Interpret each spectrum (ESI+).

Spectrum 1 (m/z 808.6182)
[164.008]=4 C2H8NNaO4P+,[184.073]=100,[264.269]=15 C18H34N+,[630.619]=12 C42H80NO2+
What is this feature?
Best ion formula, uncertain: C45H88NNaO7P+. This ion alone may not settle the call. Confidence 0.61. tR 1249 s.

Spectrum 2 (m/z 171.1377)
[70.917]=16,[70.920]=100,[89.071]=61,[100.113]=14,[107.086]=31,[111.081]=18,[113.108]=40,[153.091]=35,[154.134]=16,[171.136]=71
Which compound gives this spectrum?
Best ion formula, uncertain: C10H19O2+. This spectrum alone may not be enough to confirm it. tR 1250 s.

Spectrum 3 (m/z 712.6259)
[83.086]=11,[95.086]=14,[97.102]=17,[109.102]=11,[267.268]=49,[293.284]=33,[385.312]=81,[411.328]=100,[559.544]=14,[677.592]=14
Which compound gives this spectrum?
Low-mass fragments fit 109.102 C8H13+, 97.102 C7H13+, 95.086 C7H11+, 83.086 C6H11+. Formula: undetermined. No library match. tR 1262 s.

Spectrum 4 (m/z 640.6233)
[60.045]=15 C2H6NO+,[264.269]=9 C18H34N+,[282.279]=20 C18H36NO+,[300.289]=17 C18H38NO2+,[318.300]=13 C18H40NO3+,[340.357]=4 C22H46NO+,[604.602]=10 C40H78NO2+ (2 H2O lost),[622.613]=100 C40H80NO3+ (H2O lost),[640.626]=27 C40H82NO4+ (precursor)
What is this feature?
Probably Cer 40:0;O3, C40H81NO4, as [M+H]+. Confidence 0.82. tR 1220 s.

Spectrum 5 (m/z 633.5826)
[57.071]=20 C4H9+,[71.086]=23 C5H11+,[252.269]=71,[253.272]=48,[264.268]=22,[289.253]=21 C20H33O+,[317.284]=18 C22H37O+,[363.289]=34 C23H39O3+,[391.321]=30 C25H43O3+,[633.582]=100 C41H77O4+ (precursor)
Best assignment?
Best ion formula, uncertain: C41H77O4+. A better scan would help confirm this. Confidence 0.87. tR 1248 s.

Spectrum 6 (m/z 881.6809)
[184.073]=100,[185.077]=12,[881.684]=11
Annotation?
Best ion formula, uncertain: C51H95NO8P+. tR 1212 s.

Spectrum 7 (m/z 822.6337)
[120.967]=6,[145.998]=6 C2H6NNaO3P+,[164.008]=55 C2H8NNaO4P+,[184.074]=9,[264.269]=11 C18H34N+,[292.300]=14 C20H38N+,[642.648]=7,[659.628]=6,[779.594]=38 C44H85NaO7P+ (C2H5N lost),[822.636]=100 C46H90NNaO7P+ (precursor)
What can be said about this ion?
Best ion formula, uncertain: C46H90NNaO7P+. tR 1266 s.

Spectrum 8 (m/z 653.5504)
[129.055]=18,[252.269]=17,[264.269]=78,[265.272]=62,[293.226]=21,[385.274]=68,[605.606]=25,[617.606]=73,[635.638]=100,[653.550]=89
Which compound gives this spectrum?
Best ion formula, uncertain: C41H74NaO4+. This ion alone may not settle the call. Some main peaks are unassigned, so the spectrum may be mixed. tR 1213 s.

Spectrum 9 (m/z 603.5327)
[81.071]=5 C6H9+,[83.086]=5 C6H11+,[95.086]=7 C7H11+,[97.102]=5 C7H13+,[109.101]=5 C8H13+,[135.117]=5 C10H15+,[252.269]=29,[253.272]=22,[265.253]=14 C18H33O+,[603.536]=100 C39H71O4+ (precursor)
What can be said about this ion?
Best ion formula, uncertain: C39H71O4+. A better scan would help confirm this. Confidence 0.77. tR 1236 s.

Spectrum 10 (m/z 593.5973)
[57.034]=7 C3H5O+,[57.071]=13 C4H9+,[71.086]=16 C5H11+,[85.102]=14 C6H13+,[309.326]=77 C20H41N2+,[310.310]=43 C20H40NO+,[327.337]=100 C20H43N2O+,[575.586]=5 C38H75N2O+ (H2O lost),[593.596]=92 C38H77N2O2+ (precursor)
Which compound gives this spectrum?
[M+H]+ of C38H76N2O2; a weak lead is CCCCCCCCCCCCCCCCCC(=O)NCCNC(=O)CCCCCCCCCCCCCCCCC or something close to it. Likely class: Fatty Acyls. Confidence 0.65. tR 1223 s.
Structure candidates for C38H76N2O2 [M+H]+, most likely first: CCCCCCCCCCCCCCCCCC(=O)NCCNC(=O)CCCCCCCCCCCCCCCCC 65% | not listed 35%

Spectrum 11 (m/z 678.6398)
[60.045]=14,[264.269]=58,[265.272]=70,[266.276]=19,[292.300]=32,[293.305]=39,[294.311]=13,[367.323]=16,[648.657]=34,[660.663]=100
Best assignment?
Best ion formula, uncertain: C43H84NO4+. Some main peaks are unassigned, so the spectrum may be mixed. tR 1260 s.

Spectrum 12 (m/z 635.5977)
[57.071]=43 C4H9+,[71.086]=57 C5H11+,[83.086]=27 C6H11+,[85.102]=46 C6H13+,[97.102]=30 C7H13+,[269.303]=25,[365.304]=92 C23H41O3+,[367.321]=100 C23H43O3+,[393.336]=69 C25H45O3+,[617.573]=69
Best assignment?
Best ion formula, uncertain: C41H79O4+. Likely class: Glycerolipids. Confidence 0.58. tR 1271 s.

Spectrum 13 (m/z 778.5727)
[164.009]=19 C2H8NNaO4P+,[184.073]=58,[385.275]=16 C25H37O3+,[386.277]=20,[387.286]=48 C23H40NaO3+,[389.306]=93 C25H41O3+,[390.276]=27,[635.587]=43,[637.597]=100,[735.532]=16 C41H77NaO7P+ (C2H5N lost)
What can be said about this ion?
The ion is C43H82NNaO7P+. Likely class: Glycerophospholipids. This ion alone may not settle the call. Confidence 0.96. tR 1197 s.

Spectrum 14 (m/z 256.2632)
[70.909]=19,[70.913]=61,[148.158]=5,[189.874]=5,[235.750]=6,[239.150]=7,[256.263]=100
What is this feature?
Best ion formula, uncertain: C16H34NO+. May be an in-source fragment. tR 1276 s.

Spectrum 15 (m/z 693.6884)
[60.045]=11 C2H6NO+,[264.269]=100 C18H34N+,[265.272]=18,[282.278]=12 C18H36NO+,[341.307]=7 C21H41O3+,[578.522]=21,[612.607]=17 C42H78NO+ (C2H11NO2 lost),[630.619]=87 C42H80NO2+ (C2H9NO lost),[631.621]=38,[658.584]=11
What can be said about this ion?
Tentatively the lipid Cer 44:2;O2 (C44H85NO3, [M+NH4]+). Confidence 0.63. tR 1239 s.

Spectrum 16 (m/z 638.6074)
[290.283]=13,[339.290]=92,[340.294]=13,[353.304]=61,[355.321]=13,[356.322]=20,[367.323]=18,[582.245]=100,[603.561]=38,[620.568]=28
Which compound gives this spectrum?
The ion is C40H80NO4+. tR 1248 s.

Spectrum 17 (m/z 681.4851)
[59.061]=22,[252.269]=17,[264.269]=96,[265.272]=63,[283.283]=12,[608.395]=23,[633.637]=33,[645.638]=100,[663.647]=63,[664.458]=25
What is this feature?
Best ion formula, uncertain: C42H67NO4P+. The selected precursor is its M+1 isotope peak. tR 1242 s.

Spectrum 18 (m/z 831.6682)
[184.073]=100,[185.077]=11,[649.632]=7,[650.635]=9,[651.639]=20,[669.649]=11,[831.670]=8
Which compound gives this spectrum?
Tentatively the lipid PC 39:1 (C47H92NO8P, [M+H]+). The selected precursor is its M+1 isotope peak. Confidence 0.55. tR 1204 s.

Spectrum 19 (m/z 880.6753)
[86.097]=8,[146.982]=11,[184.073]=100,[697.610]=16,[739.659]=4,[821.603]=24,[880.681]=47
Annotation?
Neutral losses: C3H9N to 821.603. Low-mass fragments fit 86.097 C5H12N+. Formula: undetermined. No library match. tR 1251 s.

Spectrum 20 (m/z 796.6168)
[164.008]=31 C2H8NNaO4P+,[184.073]=32,[197.080]=7 C10H13O4+,[235.098]=7,[495.405]=67,[607.567]=18 C39H75O4+,[616.599]=14 C39H79NNaO2+,[655.566]=100,[753.572]=23,[796.619]=38 C44H88NNaO7P+ (precursor)
Annotation?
Tentatively the lipid PC O-36:1 (C44H88NO7P, [M+Na]+). This ion alone may not settle the call. Confidence 0.61. tR 1270 s.

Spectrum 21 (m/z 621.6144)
[57.034]=33 C3H5O+,[57.071]=52 C4H9+,[71.086]=66 C5H11+,[85.102]=54 C6H13+,[99.117]=11 C7H15+,[113.133]=5 C8H17+,[127.148]=3 C9H19+,[225.258]=3 C16H33+,[281.283]=3 C19H37O+,[621.619]=100 C41H81O3+ (precursor)
Identity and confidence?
Best ion formula, uncertain: C41H81O3+. This ion alone may not settle the call. Confidence 0.74. tR 1270 s.

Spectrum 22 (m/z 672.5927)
[76.076]=4,[268.300]=8 C18H38N+,[361.274]=32 C23H37O3+,[387.289]=100 C25H39O3+,[389.305]=8 C25H41O3+,[415.321]=10 C27H43O3+
Best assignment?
Ion C43H78NO4+, likely [M+NH4]+ of C43H74O4; structure open. Likely class: Glycerolipids. Confidence 0.93. tR 1225 s.

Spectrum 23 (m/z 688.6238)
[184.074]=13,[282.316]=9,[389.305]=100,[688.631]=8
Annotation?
Best ion formula, uncertain: C42H83NNaO4+. This ion alone may not settle the call. tR 1269 s.

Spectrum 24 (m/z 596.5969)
[71.084]=26,[284.295]=11 C18H38NO+,[312.328]=11,[578.587]=100 C38H76NO2+ (H2O lost),[596.593]=14 C38H78NO3+ (precursor)
What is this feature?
Ion C38H78NO3+, likely [M+H]+ of C38H77NO3; structure open. Likely class: Sphingolipids. A better scan would help confirm this. Confidence 0.88. tR 1218 s.

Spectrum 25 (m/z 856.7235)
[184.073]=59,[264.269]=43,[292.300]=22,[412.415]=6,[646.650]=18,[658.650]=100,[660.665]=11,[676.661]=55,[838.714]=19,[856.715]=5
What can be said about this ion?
Neutral losses: H2O to 838.714, C6H12O6 to 676.661. Formula: undetermined. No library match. tR 1261 s.

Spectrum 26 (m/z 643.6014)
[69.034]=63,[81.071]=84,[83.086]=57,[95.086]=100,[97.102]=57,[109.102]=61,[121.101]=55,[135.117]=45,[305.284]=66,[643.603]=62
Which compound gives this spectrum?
Candidate ion formulas, none certain: C43H79O3+, score 0.70. Top candidate: [M+H]+ of C43H78O3. If C43H79O3+: fragment formulas: 305.284 C21H37O+, 135.117 C10H15+, 121.101 C9H13+, 109.102 C8H13+, 97.102 C7H13+, 95.086 C7H11+, 83.086 C6H11+, 81.071 C6H9+, 69.034 C4H5O+. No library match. tR 1221 s.

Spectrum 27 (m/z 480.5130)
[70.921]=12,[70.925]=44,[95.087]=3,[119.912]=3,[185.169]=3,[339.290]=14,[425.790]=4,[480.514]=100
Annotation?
Reads as inorganic or metal-containing ion. Confidence 0.65. tR 1187 s.

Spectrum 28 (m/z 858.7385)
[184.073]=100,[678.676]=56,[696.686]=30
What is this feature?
Neutral losses: C6H10O5 to 696.686, C6H12O6 to 678.676. Formula: undetermined. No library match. tR 1272 s.

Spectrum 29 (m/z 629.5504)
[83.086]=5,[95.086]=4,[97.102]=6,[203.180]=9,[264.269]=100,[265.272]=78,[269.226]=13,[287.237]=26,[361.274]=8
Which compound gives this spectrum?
Best ion formula, uncertain: C41H73O4+. This ion alone may not settle the call. Some main peaks are unassigned, so the spectrum may be mixed. tR 1192 s.

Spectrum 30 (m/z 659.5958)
[81.071]=7 C6H9+,[83.086]=7 C6H11+,[95.086]=9 C7H11+,[97.102]=7 C7H13+,[203.180]=6 C15H23+,[269.227]=11 C20H29+,[287.237]=19 C20H31O+,[307.300]=7 C21H39O+,[361.275]=6 C23H37O3+,[659.596]=100 C43H79O4+ (precursor)
What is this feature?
Best ion formula, uncertain: C43H79O4+. Confidence 0.74. tR 1266 s.

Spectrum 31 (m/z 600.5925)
[57.071]=5,[89.061]=14,[133.086]=25,[177.113]=6,[264.269]=100 C18H34N+,[313.274]=51 C19H37O3+,[341.306]=27,[383.314]=10,[415.254]=14,[565.558]=37
Identity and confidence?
The ion is C37H78NO4+. Likely class: Glycerolipids. A better scan would help confirm this. Confidence 0.97. tR 1264 s.

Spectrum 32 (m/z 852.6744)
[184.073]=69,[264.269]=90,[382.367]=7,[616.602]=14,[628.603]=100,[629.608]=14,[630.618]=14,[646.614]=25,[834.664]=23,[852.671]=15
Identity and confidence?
Tentatively the lipid PC O-42:5 (C50H92NO7P, [M+H]+). The selected precursor is its M+2 isotope peak. Confidence 0.58. tR 1186 s.

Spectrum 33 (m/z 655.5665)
[76.022]=5,[81.071]=5 C6H9+,[83.086]=4 C6H11+,[95.086]=7 C7H11+,[97.102]=4 C7H13+,[297.258]=5 C22H33+,[389.305]=40 C25H41O3+,[563.519]=11 C40H67O+ (C3H8O3 lost),[581.529]=4 C40H69O2+ (C3H6O2 lost),[655.566]=100 C43H75O4+ (precursor)
Best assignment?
Best ion formula, uncertain: C43H75O4+. Likely class: Glycerolipids. Confidence 0.79. tR 1215 s.

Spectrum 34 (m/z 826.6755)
[184.073]=7,[262.253]=60 C18H32N+,[264.268]=9 C18H34N+,[280.264]=6 C18H34NO+,[384.383]=9 C24H50NO2+,[616.603]=19 C41H78NO2+,[628.603]=100 C42H78NO2+,[630.619]=11 C42H80NO2+,[646.614]=53 C42H80NO3+,[808.667]=17 C48H90NO8+ (H2O lost)
Best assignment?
Tentatively the lipid HexCer 42:2;O3 (C48H91NO9, [M+H]+). Confidence 0.64. tR 1198 s.

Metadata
Species: Mus musculus
Acquired on: Q Exactive
Material: whole brain
Extract: chloroform lipid extract, 3x diluted
Genotype: wild type
Study: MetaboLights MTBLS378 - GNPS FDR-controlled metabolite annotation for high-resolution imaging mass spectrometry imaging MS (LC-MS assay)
